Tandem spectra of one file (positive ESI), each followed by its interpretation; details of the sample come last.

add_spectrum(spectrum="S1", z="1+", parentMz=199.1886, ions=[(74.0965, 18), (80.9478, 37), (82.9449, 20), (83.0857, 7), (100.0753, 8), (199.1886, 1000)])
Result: Small ions: 74.0965 C4H12N+. Observed at 501 s. Energy setting: 30.

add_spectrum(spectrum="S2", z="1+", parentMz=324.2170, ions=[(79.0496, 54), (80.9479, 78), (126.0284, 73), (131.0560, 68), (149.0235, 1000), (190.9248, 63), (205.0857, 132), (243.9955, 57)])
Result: Ion C18H30NO4+, likely [M+NH4]+ of C18H26O4; structure open. Likely class: Benzene and substituted derivatives. A better scan would help confirm this. Confidence 0.90. Observed at 605 s. Energy setting: 30.
Assigned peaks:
  149.0235 = C8H5O3+ (C10H25NO lost)

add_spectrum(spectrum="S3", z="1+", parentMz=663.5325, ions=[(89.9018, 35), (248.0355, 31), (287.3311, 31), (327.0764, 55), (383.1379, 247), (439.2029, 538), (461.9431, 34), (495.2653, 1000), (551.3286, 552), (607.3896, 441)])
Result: The ion is C39H76KO5+. Another ion of the same compound would help confirm this. Some main peaks are unassigned, so the spectrum may be mixed. Observed at 482 s. Energy setting: 30.

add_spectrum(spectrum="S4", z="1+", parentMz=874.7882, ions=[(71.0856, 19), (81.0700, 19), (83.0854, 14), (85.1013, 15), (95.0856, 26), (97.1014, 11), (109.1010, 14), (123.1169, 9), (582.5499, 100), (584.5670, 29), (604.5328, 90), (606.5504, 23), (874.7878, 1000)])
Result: Small ions: 123.1169 C9H15+, 109.1010 C8H13+, 97.1014 C7H13+, 95.0856 C7H11+, 85.1013 C6H13+, 83.0854 C6H11+, 81.0700 C6H9+, 71.0856 C5H11+. Observed at 653 s. Energy setting: 30.

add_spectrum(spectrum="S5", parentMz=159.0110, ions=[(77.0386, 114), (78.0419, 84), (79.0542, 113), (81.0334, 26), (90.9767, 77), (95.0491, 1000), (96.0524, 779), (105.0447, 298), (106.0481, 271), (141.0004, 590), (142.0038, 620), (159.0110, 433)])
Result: Benzenesulfonic acid, O=S(=O)(O)c1ccccc1; C6H6O3S, [M+H]+. No standard was run. Observed at 600 s. Energy setting: 30.

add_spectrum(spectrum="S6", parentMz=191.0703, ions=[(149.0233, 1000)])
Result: The ion is C11H11O3+. Confidence 0.99. Observed at 658 s. Energy setting: 30.
Candidates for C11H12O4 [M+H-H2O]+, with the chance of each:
  0.40 2-propoxycarbonylbenzoic acid, CCCOC(=O)c1ccccc1C(=O)O
  0.60 none of these
Assigned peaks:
  149.0233 = C8H5O3+ (C3H6 lost)

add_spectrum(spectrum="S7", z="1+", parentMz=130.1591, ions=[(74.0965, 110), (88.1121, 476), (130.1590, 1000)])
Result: The ion is C8H20N+. Likely class: Organonitrogen compounds. Confidence 1.00. Observed at 617 s. Energy setting: 30.
Assigned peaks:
  130.1590 = C8H20N+ precursor
  88.1121 = C5H14N+ (C3H6 lost)
  74.0965 = C4H12N+ (C4H8 lost)

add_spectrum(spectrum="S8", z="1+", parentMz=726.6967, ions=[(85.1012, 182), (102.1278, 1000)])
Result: Tentative composition C45H92NO5+. Confidence 0.68. Observed at 482 s. Energy setting: 30.
Assigned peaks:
  85.1012 = C6H13+

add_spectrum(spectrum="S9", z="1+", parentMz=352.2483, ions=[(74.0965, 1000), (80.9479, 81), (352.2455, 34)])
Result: Tentative composition C20H34NO4+. A better scan would help confirm this. Confidence 0.90. Observed at 638 s. Energy setting: 30.
Assigned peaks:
  352.2455 = C20H34NO4+ precursor
  74.0965 = C4H12N+

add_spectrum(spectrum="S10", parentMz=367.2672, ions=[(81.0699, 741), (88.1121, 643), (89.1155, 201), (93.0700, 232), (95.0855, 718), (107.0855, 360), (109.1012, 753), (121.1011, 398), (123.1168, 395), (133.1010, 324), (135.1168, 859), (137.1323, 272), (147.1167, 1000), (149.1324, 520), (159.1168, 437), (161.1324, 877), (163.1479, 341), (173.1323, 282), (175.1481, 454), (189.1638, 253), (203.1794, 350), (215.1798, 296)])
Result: Tentative composition C21H36NO4+. The selected precursor is its M+1 isotope peak. Confidence 0.88. The spectrum may be mixed. Observed at 674 s. Energy setting: 30.

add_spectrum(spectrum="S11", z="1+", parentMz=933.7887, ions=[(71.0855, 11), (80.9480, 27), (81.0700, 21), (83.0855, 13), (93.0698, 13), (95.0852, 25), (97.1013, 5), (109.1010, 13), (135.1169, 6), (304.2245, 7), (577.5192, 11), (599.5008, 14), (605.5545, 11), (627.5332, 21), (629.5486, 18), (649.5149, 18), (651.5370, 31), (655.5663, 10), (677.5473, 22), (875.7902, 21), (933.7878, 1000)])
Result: The ion is C59H106NaO6+. Likely class: Glycerolipids. Confidence 0.94. Observed at 653 s. Energy setting: 30.
Assigned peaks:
  933.7878 = C59H106NaO6+ precursor
  677.5473 = C43H74NaO4+
  655.5663 = C43H75O4+
  649.5149 = C41H70NaO4+
  599.5008 = C37H68NaO4+
  577.5192 = C37H69O4+
  135.1169 = C10H15+
  109.1010 = C8H13+
  97.1013 = C7H13+
  95.0852 = C7H11+
  93.0698 = C7H9+
  83.0855 = C6H11+
  81.0700 = C6H9+
  71.0855 = C5H11+

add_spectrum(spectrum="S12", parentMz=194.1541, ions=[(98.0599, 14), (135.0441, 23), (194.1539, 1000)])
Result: Tentative composition C12H20NO+. Observed at 605 s. Energy setting: 30.

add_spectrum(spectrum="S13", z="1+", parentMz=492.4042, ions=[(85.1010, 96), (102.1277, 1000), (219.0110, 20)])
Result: Tentative composition C30H54NO4+. A better scan would help confirm this. Confidence 0.70. Observed at 592 s. Energy setting: 30.
Assigned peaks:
  102.1277 = C6H16N+
  85.1010 = C6H13+

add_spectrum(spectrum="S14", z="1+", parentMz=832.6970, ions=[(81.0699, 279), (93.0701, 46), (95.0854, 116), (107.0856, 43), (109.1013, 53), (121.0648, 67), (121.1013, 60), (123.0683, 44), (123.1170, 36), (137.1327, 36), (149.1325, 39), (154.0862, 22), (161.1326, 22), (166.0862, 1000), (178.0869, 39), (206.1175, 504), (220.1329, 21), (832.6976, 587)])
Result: Small ions: 166.0862 C9H12NO2+, 121.1013 C9H13+, 121.0648 C8H9O+, 109.1013 C8H13+, 95.0854 C7H11+, 81.0699 C6H9+. Observed at 563 s. Energy setting: 30.

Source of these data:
Source: Homo sapiens
MS platform: Thermo Q Exactive HF hybrid Orbitrap
Treatment: fatty acid supplementation
Material: iPSC-derived cardiomyocytes
Mass range: lowmz
Time: 12 days
Genotype: wild type
Method: reversed phase C18, positive mode
Study: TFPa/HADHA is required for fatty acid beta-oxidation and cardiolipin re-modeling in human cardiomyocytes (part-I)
